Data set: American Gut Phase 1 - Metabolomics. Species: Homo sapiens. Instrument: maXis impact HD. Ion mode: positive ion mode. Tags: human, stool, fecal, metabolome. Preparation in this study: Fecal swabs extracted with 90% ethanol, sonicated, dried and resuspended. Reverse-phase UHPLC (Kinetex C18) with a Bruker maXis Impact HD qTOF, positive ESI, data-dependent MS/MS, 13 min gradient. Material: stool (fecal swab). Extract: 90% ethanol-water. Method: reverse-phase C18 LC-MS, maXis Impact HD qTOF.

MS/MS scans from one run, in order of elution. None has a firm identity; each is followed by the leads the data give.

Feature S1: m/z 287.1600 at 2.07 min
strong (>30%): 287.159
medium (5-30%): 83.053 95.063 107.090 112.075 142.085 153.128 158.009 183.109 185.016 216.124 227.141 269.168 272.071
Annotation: Formula: undetermined. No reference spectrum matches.

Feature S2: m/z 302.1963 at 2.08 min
strong (>30%): 102.091 [C5H12NO+] 302.197 [precursor]
medium (5-30%): 86.097 [C5H12N+] 123.116 [C9H15+] 185.165 300.152
weak (<5%): 84.081 [C5H10N+] 103.090 138.068 145.045 186.065 215.114 229.085 237.093
Annotation: Tentatively CC1(C)CC(OC(=O)CCC(=O)O)CC(C)(C)N1CCO (C15H27NO5, [M+H]+). This scan alone may not settle the call.
Ranked candidates for C15H27NO5 [M+H]+: 0.52 CC1(C)CC(OC(=O)CCC(=O)O)CC(C)(C)N1CCO | 0.04 CC1(C)CC(O)CC(C)(C)N1CCOC(=O)CCC(=O)O | 0.03 CCON1C(C)(C)CC(OC(=O)CCC(=O)O)CC1(C)C | 0.03 CC(O)N1C(C)(C)CC(OC(=O)CCC(=O)O)CC1(C)C | 0.38 not listed

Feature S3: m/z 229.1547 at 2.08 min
strong (>30%): 86.097 [C5H12N+] 116.070 [C5H10NO2+] 184.132 [C10H18NO2+ (CH3NO lost)] 229.153 [precursor]
medium (5-30%): 154.064 163.940 166.086 [C9H12NO2+ (C2H9NO lost)] 166.125 167.097 168.074 174.119 182.083 182.118 [C10H16NO2+ (CH5NO lost)] 186.961
Annotation: Likely formula C11H20N2O3 ([M+H]+, ion C11H21N2O3+). Class: Carboxylic acids and derivatives.
Ranked candidates for C11H20N2O3 [M+H]+: 0.10 H-Ile-Pro-OH, CCC(C)C(N)C(=O)N1CCCC1C(=O)O | 0.04 Leucylproline, CC(C)CC(N)C(=O)N1CCCC1C(=O)O | 0.86 not listed

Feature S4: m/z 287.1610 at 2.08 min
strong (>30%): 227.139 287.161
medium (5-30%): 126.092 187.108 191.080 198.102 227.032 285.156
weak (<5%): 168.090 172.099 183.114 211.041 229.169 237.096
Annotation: Mass differences fit C2H4O2 to 227.139. By mass alone: 126.092 C7H12NO+. Formula: undetermined. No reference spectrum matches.

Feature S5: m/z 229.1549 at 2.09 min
strong (>30%): 86.097 [C5H12N+] 116.071 [C5H10NO2+] 229.155 [precursor]
medium (5-30%): 87.100 117.072 135.048 137.095 [C9H13O+ (C2H8N2O2 lost)] 166.123 [C10H16NO+ (CH5NO2 lost)] 184.133 [C10H18NO2+ (CH3NO lost)] 189.105 204.969
weak (<5%): 154.084 181.950 189.076
Annotation: Likely formula C11H20N2O3 ([M+H]+, ion C11H21N2O3+). Class: Carboxylic acids and derivatives. This scan alone may not settle the call.
Ranked candidates for C11H20N2O3 [M+H]+: 0.17 H-Ile-Pro-OH, CCC(C)C(N)C(=O)N1CCCC1C(=O)O | 0.05 Leucylproline, CC(C)CC(N)C(=O)N1CCCC1C(=O)O | 0.78 not listed

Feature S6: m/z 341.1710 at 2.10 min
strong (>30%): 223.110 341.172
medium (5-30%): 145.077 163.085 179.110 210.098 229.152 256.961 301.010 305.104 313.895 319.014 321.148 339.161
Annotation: Formula: undetermined. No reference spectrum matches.

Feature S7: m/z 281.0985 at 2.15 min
strong (>30%): 136.061 162.040 [C6H4N5O+] 281.099 [precursor]
medium (5-30%): 86.096 111.111 112.038 120.065 [C4H10NO3+] 121.081 163.103 166.087 167.107 215.131 241.062 263.025
Annotation: Likely formula C10H12N6O4 ([M+H]+, ion C10H13N6O4+).
Ranked candidates for C10H12N6O4 [M+H]+: 0.37 3-hydroxy-2-(7H-purin-6-ylcarbamoylamino)butanoic acid, CC(O)C(NC(=O)Nc1ncnc2nc[nH]c12)C(=O)O | 0.07 CC(O)C(NC(=O)Nc1ncnc2[nH]ncc12)C(=O)O | 0.04 5-(6-aminopurin-9-yl)-3,4-dihydroxyoxolane-2-carboxamide, NC(=O)C1OC(n2cnc3c(N)ncnc32)C(O)C1O | 0.52 not listed

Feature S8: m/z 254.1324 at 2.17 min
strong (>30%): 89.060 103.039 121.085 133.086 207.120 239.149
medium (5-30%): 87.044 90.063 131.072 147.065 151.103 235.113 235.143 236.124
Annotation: By mass alone: 121.085 C5H13O3+, 87.044 C4H7O2+. Formula: undetermined. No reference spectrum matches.

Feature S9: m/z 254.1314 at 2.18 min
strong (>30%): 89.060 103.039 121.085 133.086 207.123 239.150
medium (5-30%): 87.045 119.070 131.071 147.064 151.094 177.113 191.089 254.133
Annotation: Formula: undetermined. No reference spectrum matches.

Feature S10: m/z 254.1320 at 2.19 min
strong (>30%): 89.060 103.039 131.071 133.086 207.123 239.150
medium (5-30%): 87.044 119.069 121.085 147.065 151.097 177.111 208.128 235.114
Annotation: By mass alone: 119.069 C5H11O3+. Formula: undetermined. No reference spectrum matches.

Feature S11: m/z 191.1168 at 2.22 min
strong (>30%): 130.065 [C9H8N+ (C2H7NO lost)] 174.090 [C11H12NO+ (NH3 lost)]
medium (5-30%): 119.066 132.073 135.086 144.044 144.084 155.064 162.054 162.080 163.098 174.059 175.099 191.117 [precursor]
Annotation: Best ion formula, uncertain: C11H15N2O+. The call may need more than this one scan.
Ranked candidates for C11H14N2O [M+H]+: 0.43 Tryptophanol, NC(CO)Cc1c[nH]c2ccccc12 | 0.57 not listed

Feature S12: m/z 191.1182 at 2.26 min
strong (>30%): 130.065 [C9H8N+ (C2H7NO lost)] 174.092
medium (5-30%): 139.982 144.042 149.970 159.050 162.057 180.059 191.120
weak (<5%): 115.075 117.059 120.082 167.979
Annotation: Best ion formula, uncertain: C11H15N2O+. The call may need more than this one scan.
Ranked candidates for C11H14N2O [M+H]+: 0.43 Tryptophanol, NC(CO)Cc1c[nH]c2ccccc12 | 0.57 not listed

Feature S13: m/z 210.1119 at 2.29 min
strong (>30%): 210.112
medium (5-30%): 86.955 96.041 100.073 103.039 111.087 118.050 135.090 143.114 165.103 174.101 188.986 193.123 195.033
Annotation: Best ion formula, uncertain: C11H16NO3+.

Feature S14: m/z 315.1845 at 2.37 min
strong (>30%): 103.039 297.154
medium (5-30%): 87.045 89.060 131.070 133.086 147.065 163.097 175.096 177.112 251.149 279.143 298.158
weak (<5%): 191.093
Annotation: Reads as magnesium adduct ion (MgC15H31O3S+).

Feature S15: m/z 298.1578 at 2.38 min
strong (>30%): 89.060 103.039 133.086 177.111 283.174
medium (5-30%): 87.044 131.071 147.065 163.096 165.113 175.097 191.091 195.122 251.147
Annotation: By mass alone: 89.060 C4H9O2+, 87.044 C4H7O2+. Often a marker: 89.060 (polyethylene glycol unit); isomers are possible. Formula: undetermined. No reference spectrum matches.
